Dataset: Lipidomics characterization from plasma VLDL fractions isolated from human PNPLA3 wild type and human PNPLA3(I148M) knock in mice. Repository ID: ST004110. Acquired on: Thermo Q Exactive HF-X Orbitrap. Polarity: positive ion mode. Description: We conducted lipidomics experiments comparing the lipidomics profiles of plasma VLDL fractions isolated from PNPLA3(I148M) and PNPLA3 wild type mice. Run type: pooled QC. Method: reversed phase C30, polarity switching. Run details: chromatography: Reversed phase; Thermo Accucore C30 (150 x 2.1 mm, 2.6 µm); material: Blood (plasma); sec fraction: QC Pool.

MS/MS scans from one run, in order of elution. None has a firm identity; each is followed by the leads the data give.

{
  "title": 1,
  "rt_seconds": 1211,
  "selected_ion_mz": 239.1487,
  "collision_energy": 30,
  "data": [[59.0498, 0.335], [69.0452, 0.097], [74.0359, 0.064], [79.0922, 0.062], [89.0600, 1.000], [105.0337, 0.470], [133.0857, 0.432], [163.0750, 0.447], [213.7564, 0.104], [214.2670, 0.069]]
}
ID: Tentatively pentaethylene glycol, OCCOCCOCCOCCOCCO or a related isomer (C10H22O6, [M+H]+). Confidence 0.61.
Peak assignments: 133.0857 C6H13O3+; 105.0337 C7H5O+; 89.0600 C4H9O2+; 59.0498 C3H7O+
Structure candidates for C10H22O6 [M+H]+, most likely first: pentaethylene glycol, OCCOCCOCCOCCOCCO, p=26%; none of these, p=74%

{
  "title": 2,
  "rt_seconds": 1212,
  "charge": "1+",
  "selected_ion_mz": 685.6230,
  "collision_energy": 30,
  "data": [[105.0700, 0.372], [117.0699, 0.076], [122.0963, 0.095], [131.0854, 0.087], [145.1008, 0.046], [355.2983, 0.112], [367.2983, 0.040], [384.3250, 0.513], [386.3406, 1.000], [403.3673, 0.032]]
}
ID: Best ion formula, uncertain: C44H81N2O3+.

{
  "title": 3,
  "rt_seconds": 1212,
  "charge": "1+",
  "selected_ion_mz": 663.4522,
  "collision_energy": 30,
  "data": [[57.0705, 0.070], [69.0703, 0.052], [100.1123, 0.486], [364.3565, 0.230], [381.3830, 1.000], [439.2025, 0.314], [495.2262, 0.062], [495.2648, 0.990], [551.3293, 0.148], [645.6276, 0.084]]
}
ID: C42H64O4P+; most likely C42H63O4P as [M+H]+. No structure assigned.

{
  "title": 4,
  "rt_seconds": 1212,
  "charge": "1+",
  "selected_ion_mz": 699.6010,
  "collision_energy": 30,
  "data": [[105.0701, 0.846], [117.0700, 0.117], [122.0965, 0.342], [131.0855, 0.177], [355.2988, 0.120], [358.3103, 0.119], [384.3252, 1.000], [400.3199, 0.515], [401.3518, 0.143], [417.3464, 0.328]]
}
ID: Best ion formula, uncertain: C44H79N2O4+. Confidence 0.64.
Peak assignments: 401.3518 C26H45N2O+; 358.3103 C24H40NO+; 355.2988 C25H39O+; 131.0855 C10H11+; 122.0965 C8H12N+; 117.0700 C9H9+; 105.0701 C8H9+
Structure candidates for C44H78N2O4 [M+H]+, most likely first: CCCCCCC(O)CC=CCCCCCCCC(=O)NCc1cccc(CNC(=O)CCCCCCCCCCC(O)CCCCCC)c1 (in silico), p=15%; none of these, p=85%

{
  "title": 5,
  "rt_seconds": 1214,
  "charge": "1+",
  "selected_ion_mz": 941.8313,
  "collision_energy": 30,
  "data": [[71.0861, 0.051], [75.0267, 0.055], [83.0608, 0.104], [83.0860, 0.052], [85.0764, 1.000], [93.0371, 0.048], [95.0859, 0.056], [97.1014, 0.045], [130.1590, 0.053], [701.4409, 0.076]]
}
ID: Fragments with one fitting formula: 130.1590 C8H20N+, 95.0859 C7H11+, 85.0764 C4H9N2+, 83.0860 C6H11+, 83.0608 C4H7N2+. No confident formula. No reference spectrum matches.

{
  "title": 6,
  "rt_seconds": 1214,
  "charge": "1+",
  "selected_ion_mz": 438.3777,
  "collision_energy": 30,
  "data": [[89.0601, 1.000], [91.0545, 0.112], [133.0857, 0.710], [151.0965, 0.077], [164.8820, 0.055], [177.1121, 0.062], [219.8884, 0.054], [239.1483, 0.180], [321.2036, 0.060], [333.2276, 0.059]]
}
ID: C23H52NO6+; most likely C23H48O6 as [M+NH4]+. No structure assigned. Confidence 0.87.
Peak assignments: 239.1483 C10H23O6+; 151.0965 C6H15O4+; 91.0545 C7H7+
Structure candidates for C23H48O6 [M+NH4]+, most likely first: 2-[2-[2-[2-(2-tridecoxyethoxy)ethoxy]ethoxy]ethoxy]ethanol, CCCCCCCCCCCCCOCCOCCOCCOCCOCCO, p=13%; CCCCCCCCCCCC(C)OCCOCCOCCOCCOCCO (in silico), p=8%; CCCCCCCC(CCCCC)OCCOCCOCCOCCOCCO, p=3%; none of these, p=76%

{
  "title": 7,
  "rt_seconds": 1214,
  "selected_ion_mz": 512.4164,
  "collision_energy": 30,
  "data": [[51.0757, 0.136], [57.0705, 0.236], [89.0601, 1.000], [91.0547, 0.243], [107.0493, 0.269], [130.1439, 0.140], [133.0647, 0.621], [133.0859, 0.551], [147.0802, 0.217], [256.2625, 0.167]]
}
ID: Fragments with one fitting formula: 147.0802 C10H11O+, 133.0859 C6H13O3+, 107.0493 C7H7O+, 91.0547 C7H7+, 89.0601 C4H9O2+. No confident formula. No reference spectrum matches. The spectrum may be mixed.

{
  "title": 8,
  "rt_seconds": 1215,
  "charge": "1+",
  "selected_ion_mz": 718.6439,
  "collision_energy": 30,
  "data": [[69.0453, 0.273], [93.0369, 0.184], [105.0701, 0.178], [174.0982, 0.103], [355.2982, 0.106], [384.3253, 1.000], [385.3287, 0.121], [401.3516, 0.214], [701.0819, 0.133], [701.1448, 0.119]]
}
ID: Fragments with one fitting formula: 105.0701 C8H9+. No confident formula. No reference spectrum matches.
